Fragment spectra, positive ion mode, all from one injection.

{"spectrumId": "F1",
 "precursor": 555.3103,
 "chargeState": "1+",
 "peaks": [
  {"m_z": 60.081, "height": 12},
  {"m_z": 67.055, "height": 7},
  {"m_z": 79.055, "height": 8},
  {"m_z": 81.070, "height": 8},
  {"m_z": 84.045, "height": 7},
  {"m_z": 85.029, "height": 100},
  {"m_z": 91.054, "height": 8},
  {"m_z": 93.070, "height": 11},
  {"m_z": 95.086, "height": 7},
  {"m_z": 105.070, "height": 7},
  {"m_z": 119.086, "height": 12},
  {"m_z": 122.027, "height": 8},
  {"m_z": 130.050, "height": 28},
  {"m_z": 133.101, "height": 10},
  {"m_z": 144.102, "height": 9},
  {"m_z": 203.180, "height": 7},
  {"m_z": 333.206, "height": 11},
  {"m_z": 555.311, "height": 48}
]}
Candidate ion formulas, none certain: C28H47N2O7S+ (100% of fragment height). By mass alone: 144.102 C7H14NO2+, 133.101 C10H13+, 130.050 C5H8NO3+, 119.086 C9H11+, 105.070 C8H9+, 95.086 C7H11+, 93.070 C7H9+, 91.054 C7H7+, 85.029 C4H5O2+, 84.045 C4H6NO+, 81.070 C6H9+, 79.055 C6H7+, 67.055 C5H7+, 60.081 C3H10N+. Observed at 4.2 min.

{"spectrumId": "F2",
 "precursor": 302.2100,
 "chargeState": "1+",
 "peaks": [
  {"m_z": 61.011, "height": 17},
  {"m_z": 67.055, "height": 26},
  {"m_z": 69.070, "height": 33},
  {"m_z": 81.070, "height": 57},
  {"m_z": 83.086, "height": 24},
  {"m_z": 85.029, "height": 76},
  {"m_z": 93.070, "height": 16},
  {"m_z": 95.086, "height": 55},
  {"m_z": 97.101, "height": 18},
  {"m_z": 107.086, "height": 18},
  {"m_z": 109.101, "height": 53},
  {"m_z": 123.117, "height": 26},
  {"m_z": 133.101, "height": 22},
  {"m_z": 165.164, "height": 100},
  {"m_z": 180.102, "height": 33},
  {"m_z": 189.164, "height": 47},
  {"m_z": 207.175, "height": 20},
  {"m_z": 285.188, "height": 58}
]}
By mass alone: 165.164 C12H21+, 133.101 C10H13+, 123.117 C9H15+, 109.101 C8H13+, 107.086 C8H11+, 97.101 C7H13+, 95.086 C7H11+, 93.070 C7H9+, 85.029 C4H5O2+, 83.086 C6H11+, 81.070 C6H9+, 69.070 C5H9+, 67.055 C5H7+. Observed at 4.5 min.

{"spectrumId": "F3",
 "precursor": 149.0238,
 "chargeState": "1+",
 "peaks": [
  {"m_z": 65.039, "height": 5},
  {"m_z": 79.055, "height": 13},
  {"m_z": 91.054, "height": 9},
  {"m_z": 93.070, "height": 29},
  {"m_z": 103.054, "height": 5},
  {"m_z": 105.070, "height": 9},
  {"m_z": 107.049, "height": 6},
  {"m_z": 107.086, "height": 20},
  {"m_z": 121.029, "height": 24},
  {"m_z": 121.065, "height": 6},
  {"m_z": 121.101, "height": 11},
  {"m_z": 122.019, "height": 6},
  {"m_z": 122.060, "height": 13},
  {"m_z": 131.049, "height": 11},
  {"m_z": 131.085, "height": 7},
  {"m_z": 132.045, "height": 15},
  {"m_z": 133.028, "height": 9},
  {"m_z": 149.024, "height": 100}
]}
Composition C8H5O3+; not identified further. A better scan would help confirm this. Observed at 4.4 min.

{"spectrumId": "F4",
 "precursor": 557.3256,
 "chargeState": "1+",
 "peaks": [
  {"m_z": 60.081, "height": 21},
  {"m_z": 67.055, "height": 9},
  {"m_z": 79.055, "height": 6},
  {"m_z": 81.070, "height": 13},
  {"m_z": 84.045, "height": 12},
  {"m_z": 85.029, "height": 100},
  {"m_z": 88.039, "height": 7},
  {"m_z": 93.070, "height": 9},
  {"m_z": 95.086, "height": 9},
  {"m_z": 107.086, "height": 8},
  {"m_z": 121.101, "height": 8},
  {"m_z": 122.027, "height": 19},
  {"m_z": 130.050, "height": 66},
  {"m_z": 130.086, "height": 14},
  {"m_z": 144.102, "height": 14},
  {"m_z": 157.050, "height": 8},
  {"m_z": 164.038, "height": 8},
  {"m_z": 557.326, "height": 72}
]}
Candidate ion formulas, none certain: C28H49N2O7S+ (100% of fragment height). By mass alone: 130.050 C5H8NO3+, 121.101 C9H13+, 107.086 C8H11+, 95.086 C7H11+, 93.070 C7H9+, 88.039 C3H6NO2+, 85.029 C4H5O2+, 84.045 C4H6NO+, 81.070 C6H9+, 79.055 C6H7+, 67.055 C5H7+, 60.081 C3H10N+. Observed at 4.3 min.

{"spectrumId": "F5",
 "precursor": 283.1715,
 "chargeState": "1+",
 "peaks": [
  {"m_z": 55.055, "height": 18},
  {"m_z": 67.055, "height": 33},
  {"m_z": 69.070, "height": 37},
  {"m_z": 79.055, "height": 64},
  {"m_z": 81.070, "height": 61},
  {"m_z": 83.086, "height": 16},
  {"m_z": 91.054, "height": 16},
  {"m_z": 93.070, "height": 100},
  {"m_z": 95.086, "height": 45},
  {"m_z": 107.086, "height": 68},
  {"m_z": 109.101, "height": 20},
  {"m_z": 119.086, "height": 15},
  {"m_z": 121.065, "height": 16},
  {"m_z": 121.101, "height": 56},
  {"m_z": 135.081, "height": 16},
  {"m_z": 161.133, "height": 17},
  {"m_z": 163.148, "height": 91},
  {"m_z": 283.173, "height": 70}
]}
Candidate ion formulas, none certain: C16H27O2S+ (100% of fragment height). By mass alone: 163.148 C12H19+, 161.133 C12H17+, 121.101 C9H13+, 121.065 C8H9O+, 119.086 C9H11+, 109.101 C8H13+, 107.086 C8H11+, 95.086 C7H11+, 93.070 C7H9+, 91.054 C7H7+, 83.086 C6H11+, 81.070 C6H9+, 79.055 C6H7+, 69.070 C5H9+, 67.055 C5H7+, 55.055 C4H7+. Observed at 4.3 min.

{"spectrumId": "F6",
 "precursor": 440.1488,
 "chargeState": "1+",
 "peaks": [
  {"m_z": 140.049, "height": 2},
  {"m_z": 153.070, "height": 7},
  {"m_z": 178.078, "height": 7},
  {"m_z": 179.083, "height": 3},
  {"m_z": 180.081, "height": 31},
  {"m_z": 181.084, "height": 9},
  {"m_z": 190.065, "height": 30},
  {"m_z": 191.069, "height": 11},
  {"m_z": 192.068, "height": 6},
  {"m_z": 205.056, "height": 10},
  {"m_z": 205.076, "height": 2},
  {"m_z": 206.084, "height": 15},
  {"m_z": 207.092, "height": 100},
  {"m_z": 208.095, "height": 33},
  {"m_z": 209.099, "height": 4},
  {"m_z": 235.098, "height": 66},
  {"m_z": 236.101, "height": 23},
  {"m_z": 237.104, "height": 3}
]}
Candidate ion formulas, none certain: C19H26N3O7S+ (98% of fragment height). Observed at 4.3 min.

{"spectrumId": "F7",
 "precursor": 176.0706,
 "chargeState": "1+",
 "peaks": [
  {"m_z": 106.065, "height": 4},
  {"m_z": 130.065, "height": 100, "assignment": "C9H8N+ (CH2O2 lost)"},
  {"m_z": 131.068, "height": 4},
  {"m_z": 134.060, "height": 27, "assignment": "C8H8NO+ (C2H2O lost)"},
  {"m_z": 135.063, "height": 4},
  {"m_z": 145.028, "height": 2},
  {"m_z": 149.024, "height": 36},
  {"m_z": 176.071, "height": 11, "assignment": "C10H10NO2+ precursor"}
]}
Tentatively Indole-3-acetic acid, O=C(O)Cc1c[nH]c2ccccc12 or a related isomer (C10H9NO2, [M+H]+). Observed at 4.4 min.
Ranked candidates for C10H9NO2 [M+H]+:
Indole-3-acetic acid, O=C(O)Cc1c[nH]c2ccccc12, p=0.30
1H-indol-3-ylmethyl formate, O=COCc1c[nH]c2ccccc12, p=0.04
something else, p=0.66

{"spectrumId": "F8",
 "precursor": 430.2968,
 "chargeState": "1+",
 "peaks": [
  {"m_z": 76.040, "height": 100, "assignment": "C2H6NO2+"},
  {"m_z": 81.070, "height": 59, "assignment": "C6H9+"},
  {"m_z": 85.029, "height": 97, "assignment": "C4H5O2+"},
  {"m_z": 93.070, "height": 36, "assignment": "C7H9+"},
  {"m_z": 95.086, "height": 25, "assignment": "C7H11+"},
  {"m_z": 105.070, "height": 27, "assignment": "C8H9+"},
  {"m_z": 107.086, "height": 31, "assignment": "C8H11+"},
  {"m_z": 131.086, "height": 25, "assignment": "C10H11+"},
  {"m_z": 145.101, "height": 26, "assignment": "C11H13+"},
  {"m_z": 158.081, "height": 34, "assignment": "C7H12NO3+ (piece *C(C)CCC(=O)NCC(=O)O)"},
  {"m_z": 159.117, "height": 33, "assignment": "C12H15+"},
  {"m_z": 199.148, "height": 29, "assignment": "C15H19+"},
  {"m_z": 209.133, "height": 36, "assignment": "C16H17+"},
  {"m_z": 213.164, "height": 27, "assignment": "C16H21+"},
  {"m_z": 227.144, "height": 30, "assignment": "C16H19O+"},
  {"m_z": 319.242, "height": 67, "assignment": "C24H31+"},
  {"m_z": 337.253, "height": 93, "assignment": "C24H33O+ (C2H7NO3 lost)"},
  {"m_z": 412.285, "height": 96, "assignment": "C26H38NO3+ (H2O lost)"}
]}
[M+H-2H2O]+ of C26H43NO6, probably glycohyocholic acid, CC(CCC(=O)NCC(=O)O)C1CCC2C3C(O)C(O)C4CC(O)CCC4(C)C3CCC12C. Observed at 4.3 min.
Ranked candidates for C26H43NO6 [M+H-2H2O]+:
glycohyocholic acid, CC(CCC(=O)NCC(=O)O)C1CCC2C3C(O)C(O)C4CC(O)CCC4(C)C3CCC12C, p=0.84
something else, p=0.16

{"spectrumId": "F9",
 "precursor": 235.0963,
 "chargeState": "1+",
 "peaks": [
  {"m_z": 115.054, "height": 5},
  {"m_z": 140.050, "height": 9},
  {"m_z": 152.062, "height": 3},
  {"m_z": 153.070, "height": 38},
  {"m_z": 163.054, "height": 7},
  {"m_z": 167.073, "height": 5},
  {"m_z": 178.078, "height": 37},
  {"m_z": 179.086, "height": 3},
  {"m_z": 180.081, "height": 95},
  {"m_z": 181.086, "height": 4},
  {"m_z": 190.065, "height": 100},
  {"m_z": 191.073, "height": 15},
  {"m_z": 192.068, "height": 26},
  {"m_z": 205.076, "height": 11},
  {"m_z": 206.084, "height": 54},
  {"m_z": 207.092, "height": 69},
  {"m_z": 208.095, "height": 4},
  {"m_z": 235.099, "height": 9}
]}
Ion C14H11N4+, likely [M+H]+ of C14H10N4; structure open. Observed at 4.3 min.

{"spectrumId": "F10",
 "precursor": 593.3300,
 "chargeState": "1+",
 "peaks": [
  {"m_z": 124.076, "height": 10, "assignment": "C7H10NO+"},
  {"m_z": 180.102, "height": 100, "assignment": "C10H14NO2+"},
  {"m_z": 181.106, "height": 4},
  {"m_z": 303.170, "height": 47, "assignment": "C17H23N2O3+"},
  {"m_z": 304.173, "height": 4},
  {"m_z": 343.166, "height": 4},
  {"m_z": 344.173, "height": 4},
  {"m_z": 454.263, "height": 2},
  {"m_z": 468.250, "height": 4, "assignment": "C26H34N3O5+"},
  {"m_z": 472.274, "height": 3}
]}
[M+H]+ of C33H44N4O6; best candidate, uncertain: Urobilinogen, CCC1=C(C)C(Cc2[nH]c(Cc3[nH]c(CC4NC(=O)C(C)=C4CC)c(C)c3CCC(=O)O)c(CCC(=O)O)c2C)NC1=O. Observed at 4.4 min.
Ranked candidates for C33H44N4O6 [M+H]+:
Urobilinogen, CCC1=C(C)C(Cc2[nH]c(Cc3[nH]c(CC4NC(=O)C(C)=C4CC)c(C)c3CCC(=O)O)c(CCC(=O)O)c2C)NC1=O, p=0.70
CCC1=C(C)C(Cc2[nH]c(Cc3[nH]c(CC4NC(=O)C(CC)=C4C)c(C)c3CCC(=O)O)c(CCC(=O)O)c2C)NC1=O, p=0.06
something else, p=0.24

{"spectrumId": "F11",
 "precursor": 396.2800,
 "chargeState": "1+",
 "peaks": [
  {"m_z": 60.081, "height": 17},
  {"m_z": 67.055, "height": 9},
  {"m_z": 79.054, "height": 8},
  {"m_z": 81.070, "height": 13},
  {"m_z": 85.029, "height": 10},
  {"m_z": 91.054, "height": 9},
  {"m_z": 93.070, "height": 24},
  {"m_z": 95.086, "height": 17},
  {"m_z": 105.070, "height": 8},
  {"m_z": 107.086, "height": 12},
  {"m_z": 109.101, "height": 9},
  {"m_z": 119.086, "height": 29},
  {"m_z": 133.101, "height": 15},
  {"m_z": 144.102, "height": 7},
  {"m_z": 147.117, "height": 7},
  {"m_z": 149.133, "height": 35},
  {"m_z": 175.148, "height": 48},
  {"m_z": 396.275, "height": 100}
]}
By mass alone: 149.133 C11H17+, 147.117 C11H15+, 144.102 C7H14NO2+, 133.101 C10H13+, 119.086 C9H11+, 109.101 C8H13+, 107.086 C8H11+, 105.070 C8H9+, 95.086 C7H11+, 93.070 C7H9+, 91.054 C7H7+, 85.029 C4H5O2+, 81.070 C6H9+, 79.054 C6H7+, 67.055 C5H7+, 60.081 C3H10N+. Observed at 4.5 min.

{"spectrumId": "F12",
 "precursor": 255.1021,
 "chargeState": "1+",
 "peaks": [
  {"m_z": 57.070, "height": 3},
  {"m_z": 69.070, "height": 4, "assignment": "C5H9+"},
  {"m_z": 81.070, "height": 5, "assignment": "C6H9+"},
  {"m_z": 83.086, "height": 3},
  {"m_z": 93.070, "height": 3},
  {"m_z": 95.086, "height": 4},
  {"m_z": 105.034, "height": 65, "assignment": "C7H5O+ benzoyl"},
  {"m_z": 107.086, "height": 3},
  {"m_z": 109.101, "height": 3},
  {"m_z": 159.117, "height": 3},
  {"m_z": 173.133, "height": 4},
  {"m_z": 177.055, "height": 13, "assignment": "C10H9O3+ (piece *C(=O)c1cccc(C(C)C(=O)O)c1)"},
  {"m_z": 194.073, "height": 5},
  {"m_z": 209.096, "height": 100, "assignment": "C15H13O+ (CH2O2 lost)"},
  {"m_z": 210.100, "height": 7},
  {"m_z": 219.139, "height": 4},
  {"m_z": 237.148, "height": 4},
  {"m_z": 255.102, "height": 15, "assignment": "C16H15O3+ precursor"}
]}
[M+H]+ of C16H14O3, probably Ketoprofen, CC(C(=O)O)c1cccc(C(=O)c2ccccc2)c1. Observed at 4.4 min.
Ranked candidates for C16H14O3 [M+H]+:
Ketoprofen, CC(C(=O)O)c1cccc(C(=O)c2ccccc2)c1, p=0.72
something else, p=0.28

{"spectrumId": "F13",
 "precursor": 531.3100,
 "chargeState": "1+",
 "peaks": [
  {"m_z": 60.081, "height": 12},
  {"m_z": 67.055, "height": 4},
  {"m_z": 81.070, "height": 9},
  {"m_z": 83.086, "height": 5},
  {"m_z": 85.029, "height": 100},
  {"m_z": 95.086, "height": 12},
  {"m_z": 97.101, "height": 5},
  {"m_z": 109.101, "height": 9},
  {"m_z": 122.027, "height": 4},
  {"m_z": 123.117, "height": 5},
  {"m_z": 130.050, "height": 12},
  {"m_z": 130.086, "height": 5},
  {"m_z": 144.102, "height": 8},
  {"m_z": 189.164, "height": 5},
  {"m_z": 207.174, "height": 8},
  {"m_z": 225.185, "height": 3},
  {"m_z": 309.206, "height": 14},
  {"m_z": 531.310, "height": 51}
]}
Candidate ion formulas, none certain: C26H47N2O7S+ (100% of fragment height). By mass alone: 144.102 C7H14NO2+, 130.086 C6H12NO2+, 130.050 C5H8NO3+, 109.101 C8H13+, 97.101 C7H13+, 95.086 C7H11+, 85.029 C4H5O2+, 83.086 C6H11+, 81.070 C6H9+, 60.081 C3H10N+. Observed at 4.2 min.

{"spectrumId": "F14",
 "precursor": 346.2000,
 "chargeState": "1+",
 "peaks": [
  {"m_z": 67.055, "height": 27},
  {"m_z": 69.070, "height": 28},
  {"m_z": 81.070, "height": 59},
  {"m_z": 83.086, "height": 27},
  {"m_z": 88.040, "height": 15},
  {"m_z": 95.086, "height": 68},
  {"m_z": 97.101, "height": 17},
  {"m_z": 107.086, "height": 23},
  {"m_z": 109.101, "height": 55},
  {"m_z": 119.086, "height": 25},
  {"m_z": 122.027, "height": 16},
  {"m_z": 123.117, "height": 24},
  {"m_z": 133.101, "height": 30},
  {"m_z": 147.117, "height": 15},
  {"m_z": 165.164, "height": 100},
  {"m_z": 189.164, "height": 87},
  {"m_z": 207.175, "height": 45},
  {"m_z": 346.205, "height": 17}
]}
Candidate ion formulas, none certain: C20H28NO4+ (96% of fragment height). Under C20H28NO4+: assigned ions: 207.175 C14H23O+, 189.164 C14H21+, 165.164 C12H21+, 147.117 C11H15+, 133.101 C10H13+, 123.117 C9H15+, 119.086 C9H11+, 109.101 C8H13+, 107.086 C8H11+, 97.101 C7H13+, 95.086 C7H11+, 83.086 C6H11+, 81.070 C6H9+, 69.070 C5H9+, 67.055 C5H7+. Observed at 4.4 min.

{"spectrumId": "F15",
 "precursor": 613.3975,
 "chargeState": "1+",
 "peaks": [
  {"m_z": 81.070, "height": 18, "assignment": "C6H9+"},
  {"m_z": 95.086, "height": 18, "assignment": "C7H11+"},
  {"m_z": 109.102, "height": 14, "assignment": "C8H13+"},
  {"m_z": 135.117, "height": 10, "assignment": "C10H15+"},
  {"m_z": 141.019, "height": 12, "assignment": "C6H5O4+"},
  {"m_z": 147.117, "height": 11, "assignment": "C11H15+"},
  {"m_z": 149.133, "height": 10, "assignment": "C11H17+"},
  {"m_z": 161.133, "height": 10, "assignment": "C12H17+"},
  {"m_z": 163.149, "height": 21, "assignment": "C12H19+"},
  {"m_z": 197.081, "height": 100, "assignment": "C10H13O4+"},
  {"m_z": 201.164, "height": 14, "assignment": "C15H21+"},
  {"m_z": 215.180, "height": 12, "assignment": "C16H23+"},
  {"m_z": 255.211, "height": 21, "assignment": "C19H27+"},
  {"m_z": 283.173, "height": 11},
  {"m_z": 283.242, "height": 13, "assignment": "C21H31+"},
  {"m_z": 365.321, "height": 17},
  {"m_z": 383.332, "height": 86, "assignment": "C27H43O+"},
  {"m_z": 401.343, "height": 23, "assignment": "C27H45O2+"}
]}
Ion C33H57O10+, likely [M+H]+ of C33H56O10; structure open. Observed at 4.2 min.

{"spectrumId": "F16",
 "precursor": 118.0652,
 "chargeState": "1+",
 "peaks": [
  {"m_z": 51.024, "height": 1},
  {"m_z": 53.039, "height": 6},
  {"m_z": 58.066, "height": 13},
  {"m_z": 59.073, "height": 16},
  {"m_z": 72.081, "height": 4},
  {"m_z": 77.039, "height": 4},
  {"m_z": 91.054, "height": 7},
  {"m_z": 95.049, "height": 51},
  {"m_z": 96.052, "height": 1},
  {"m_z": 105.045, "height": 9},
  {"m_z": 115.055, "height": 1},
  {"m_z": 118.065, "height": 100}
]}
Composition C8H8N+; not identified further. Observed at 4.4 min.

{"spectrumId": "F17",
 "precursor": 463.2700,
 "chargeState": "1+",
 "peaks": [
  {"m_z": 81.070, "height": 5, "assignment": "C6H9+"},
  {"m_z": 85.029, "height": 3, "assignment": "C4H5O2+"},
  {"m_z": 93.070, "height": 4, "assignment": "C7H9+"},
  {"m_z": 95.086, "height": 5, "assignment": "C7H11+"},
  {"m_z": 107.086, "height": 4, "assignment": "C8H11+"},
  {"m_z": 109.102, "height": 3, "assignment": "C8H13+"},
  {"m_z": 121.101, "height": 2, "assignment": "C9H13+"},
  {"m_z": 123.117, "height": 2, "assignment": "C9H15+"},
  {"m_z": 133.102, "height": 3, "assignment": "C10H13+"},
  {"m_z": 145.102, "height": 3, "assignment": "C11H13+"},
  {"m_z": 209.117, "height": 2, "assignment": "C12H17O3+"},
  {"m_z": 251.201, "height": 3, "assignment": "C16H27O2+"},
  {"m_z": 259.130, "height": 7, "assignment": "C14H20NaO3+"},
  {"m_z": 261.147, "height": 4, "assignment": "C14H22NaO3+"},
  {"m_z": 287.201, "height": 25, "assignment": "C19H27O2+"},
  {"m_z": 288.203, "height": 2},
  {"m_z": 295.152, "height": 20, "assignment": "C14H24NaO5+"},
  {"m_z": 463.268, "height": 100, "assignment": "C24H40NaO7+ precursor"}
]}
Tentative composition C24H40NaO7+. This ion alone may not settle the call. Observed at 4.4 min.

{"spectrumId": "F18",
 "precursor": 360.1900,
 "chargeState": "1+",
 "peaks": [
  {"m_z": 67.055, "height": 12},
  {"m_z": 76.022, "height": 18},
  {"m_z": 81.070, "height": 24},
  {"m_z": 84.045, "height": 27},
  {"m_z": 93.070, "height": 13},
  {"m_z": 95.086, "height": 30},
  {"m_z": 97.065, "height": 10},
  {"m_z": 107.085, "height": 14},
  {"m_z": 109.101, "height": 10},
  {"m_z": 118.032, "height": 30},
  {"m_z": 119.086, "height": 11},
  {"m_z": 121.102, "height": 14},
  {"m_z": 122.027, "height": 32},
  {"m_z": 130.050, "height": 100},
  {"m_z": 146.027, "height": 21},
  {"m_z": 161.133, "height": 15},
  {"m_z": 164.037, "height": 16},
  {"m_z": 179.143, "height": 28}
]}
By mass alone: 161.133 C12H17+, 130.050 C5H8NO3+, 121.102 C9H13+, 119.086 C9H11+, 109.101 C8H13+, 107.085 C8H11+, 97.065 C6H9O+, 95.086 C7H11+, 93.070 C7H9+, 84.045 C4H6NO+, 81.070 C6H9+, 67.055 C5H7+. Observed at 4.4 min.

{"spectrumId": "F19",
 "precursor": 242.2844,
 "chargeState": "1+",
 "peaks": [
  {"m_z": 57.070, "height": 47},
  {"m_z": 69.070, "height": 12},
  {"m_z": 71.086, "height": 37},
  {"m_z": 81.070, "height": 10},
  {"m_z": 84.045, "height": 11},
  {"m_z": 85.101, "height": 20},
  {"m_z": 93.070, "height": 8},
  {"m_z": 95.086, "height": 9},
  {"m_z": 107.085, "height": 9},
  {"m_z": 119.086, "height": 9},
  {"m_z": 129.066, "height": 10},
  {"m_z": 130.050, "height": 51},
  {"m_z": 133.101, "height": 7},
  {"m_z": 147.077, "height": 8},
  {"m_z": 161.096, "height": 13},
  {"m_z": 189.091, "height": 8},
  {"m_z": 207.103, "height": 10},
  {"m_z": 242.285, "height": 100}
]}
Composition C16H36N+; not identified further. Observed at 4.4 min.

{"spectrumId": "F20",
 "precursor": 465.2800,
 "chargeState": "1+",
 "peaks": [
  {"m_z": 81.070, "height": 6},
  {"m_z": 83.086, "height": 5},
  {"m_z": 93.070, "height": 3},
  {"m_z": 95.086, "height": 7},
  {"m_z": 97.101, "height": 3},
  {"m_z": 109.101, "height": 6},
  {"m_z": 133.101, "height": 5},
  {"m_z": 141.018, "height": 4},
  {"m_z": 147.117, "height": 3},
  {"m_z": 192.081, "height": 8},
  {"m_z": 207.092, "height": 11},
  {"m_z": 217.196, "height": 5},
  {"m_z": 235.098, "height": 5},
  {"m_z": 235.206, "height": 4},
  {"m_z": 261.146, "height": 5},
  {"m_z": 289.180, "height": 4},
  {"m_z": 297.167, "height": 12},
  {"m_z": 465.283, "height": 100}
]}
Candidate ion formulas, none certain: C21H41N2O9+ (95% of fragment height). By mass alone: 147.117 C11H15+, 133.101 C10H13+, 109.101 C8H13+, 97.101 C7H13+, 95.086 C7H11+, 93.070 C7H9+, 83.086 C6H11+, 81.070 C6H9+. Observed at 4.3 min.

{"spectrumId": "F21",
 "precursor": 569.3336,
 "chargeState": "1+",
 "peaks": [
  {"m_z": 81.070, "height": 5, "assignment": "C6H9+"},
  {"m_z": 95.086, "height": 5, "assignment": "C7H11+"},
  {"m_z": 109.101, "height": 5, "assignment": "C8H13+"},
  {"m_z": 135.117, "height": 8, "assignment": "C10H15+"},
  {"m_z": 141.018, "height": 6, "assignment": "C6H5O4+"},
  {"m_z": 147.117, "height": 5, "assignment": "C11H15+"},
  {"m_z": 149.133, "height": 6, "assignment": "C11H17+"},
  {"m_z": 161.133, "height": 7, "assignment": "C12H17+"},
  {"m_z": 175.149, "height": 6, "assignment": "C13H19+"},
  {"m_z": 189.164, "height": 5, "assignment": "C14H21+"},
  {"m_z": 195.138, "height": 6, "assignment": "C12H19O2+"},
  {"m_z": 215.180, "height": 8, "assignment": "C16H23+"},
  {"m_z": 221.154, "height": 6, "assignment": "C14H21O2+"},
  {"m_z": 247.170, "height": 4, "assignment": "C16H23O2+"},
  {"m_z": 321.258, "height": 6},
  {"m_z": 339.269, "height": 13, "assignment": "C24H35O+"},
  {"m_z": 357.280, "height": 100, "assignment": "C24H37O2+"},
  {"m_z": 358.283, "height": 11}
]}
[M+H]+ of C30H48O10; probably CC(CCC(=O)O)C1CCC2C3C(O)CC4CC(OC5OC(C(=O)O)C(O)C(O)C5O)CCC4(C)C3CCC12C or a near isomer. Observed at 4.3 min.

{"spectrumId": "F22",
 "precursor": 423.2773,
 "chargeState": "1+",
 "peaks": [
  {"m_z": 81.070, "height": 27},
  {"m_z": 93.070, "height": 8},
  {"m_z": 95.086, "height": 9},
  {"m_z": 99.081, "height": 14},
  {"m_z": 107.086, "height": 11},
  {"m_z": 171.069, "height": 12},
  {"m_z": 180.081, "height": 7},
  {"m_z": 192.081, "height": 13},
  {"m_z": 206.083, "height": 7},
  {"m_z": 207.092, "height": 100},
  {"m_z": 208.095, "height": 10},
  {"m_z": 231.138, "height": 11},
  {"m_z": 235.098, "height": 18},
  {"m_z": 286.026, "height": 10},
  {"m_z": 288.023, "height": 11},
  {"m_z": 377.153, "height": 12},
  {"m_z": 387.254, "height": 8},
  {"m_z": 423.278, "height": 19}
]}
Candidate ion formulas, none certain: C25H35N4O2+ (83% of fragment height). By mass alone: 107.086 C8H11+, 99.081 C6H11O+, 95.086 C7H11+, 93.070 C7H9+, 81.070 C6H9+. Observed at 4.4 min.

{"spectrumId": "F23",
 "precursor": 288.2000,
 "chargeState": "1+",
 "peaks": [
  {"m_z": 55.055, "height": 17, "assignment": "C4H7+"},
  {"m_z": 67.055, "height": 25, "assignment": "C5H7+"},
  {"m_z": 69.070, "height": 17, "assignment": "C5H9+"},
  {"m_z": 81.070, "height": 65, "assignment": "C6H9+"},
  {"m_z": 83.086, "height": 20, "assignment": "C6H11+"},
  {"m_z": 85.029, "height": 50, "assignment": "C4H5O2+"},
  {"m_z": 85.065, "height": 16, "assignment": "C5H9O+"},
  {"m_z": 95.086, "height": 88, "assignment": "C7H11+"},
  {"m_z": 105.070, "height": 20, "assignment": "C8H9+"},
  {"m_z": 109.101, "height": 28, "assignment": "C8H13+"},
  {"m_z": 119.086, "height": 32, "assignment": "C9H11+"},
  {"m_z": 121.101, "height": 22, "assignment": "C9H13+"},
  {"m_z": 133.101, "height": 25, "assignment": "C10H13+"},
  {"m_z": 135.117, "height": 33, "assignment": "C10H15+"},
  {"m_z": 137.133, "height": 100, "assignment": "C10H17+"},
  {"m_z": 161.133, "height": 91, "assignment": "C12H17+"},
  {"m_z": 179.143, "height": 90, "assignment": "C12H19O+"},
  {"m_z": 211.170, "height": 28, "assignment": "C13H23O2+ (C2H7NS lost)"}
]}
Tentative composition C15H30NO2S+. Observed at 4.4 min.

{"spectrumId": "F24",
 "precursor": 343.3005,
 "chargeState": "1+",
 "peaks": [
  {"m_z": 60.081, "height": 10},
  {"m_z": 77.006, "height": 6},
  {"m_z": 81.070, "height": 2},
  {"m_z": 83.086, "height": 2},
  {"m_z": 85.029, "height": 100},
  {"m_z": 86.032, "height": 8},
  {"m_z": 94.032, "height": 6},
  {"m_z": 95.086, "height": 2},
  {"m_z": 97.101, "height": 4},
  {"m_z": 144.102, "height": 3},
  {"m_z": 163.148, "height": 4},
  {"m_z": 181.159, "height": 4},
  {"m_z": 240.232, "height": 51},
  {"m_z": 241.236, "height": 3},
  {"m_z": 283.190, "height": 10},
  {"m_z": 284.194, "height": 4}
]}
By mass alone: 85.029 C4H5O2+, 60.081 C3H10N+. Observed at 4.3 min.

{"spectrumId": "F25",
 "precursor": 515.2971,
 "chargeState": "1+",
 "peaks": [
  {"m_z": 60.081, "height": 20},
  {"m_z": 67.055, "height": 15, "assignment": "C5H7+"},
  {"m_z": 76.040, "height": 14},
  {"m_z": 79.055, "height": 10, "assignment": "C6H7+"},
  {"m_z": 81.070, "height": 26, "assignment": "C6H9+"},
  {"m_z": 85.029, "height": 100, "assignment": "C4H5O2+"},
  {"m_z": 93.070, "height": 17, "assignment": "C7H9+"},
  {"m_z": 95.086, "height": 19, "assignment": "C7H11+"},
  {"m_z": 107.086, "height": 13, "assignment": "C8H11+"},
  {"m_z": 109.101, "height": 21, "assignment": "C8H13+"},
  {"m_z": 119.086, "height": 10, "assignment": "C9H11+"},
  {"m_z": 121.101, "height": 15, "assignment": "C9H13+"},
  {"m_z": 133.102, "height": 9, "assignment": "C10H13+"},
  {"m_z": 135.117, "height": 20, "assignment": "C10H15+"},
  {"m_z": 149.133, "height": 14, "assignment": "C11H17+"},
  {"m_z": 162.113, "height": 11},
  {"m_z": 191.068, "height": 14, "assignment": "C9H12NaO3+"},
  {"m_z": 515.299, "height": 52, "assignment": "C28H44NaO7+ precursor"}
]}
Tentative composition C28H44NaO7+. This ion alone may not settle the call. Observed at 4.3 min.

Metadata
Source: Homo sapiens
MS platform: Q Exactive
Run details: clinical group: healthy; extract: methanol; material: urine; method: C18 positive ESI, Q Exactive
Project: Amerindians UrbanizationGradient
Keywords: feces, urine, skin, urban
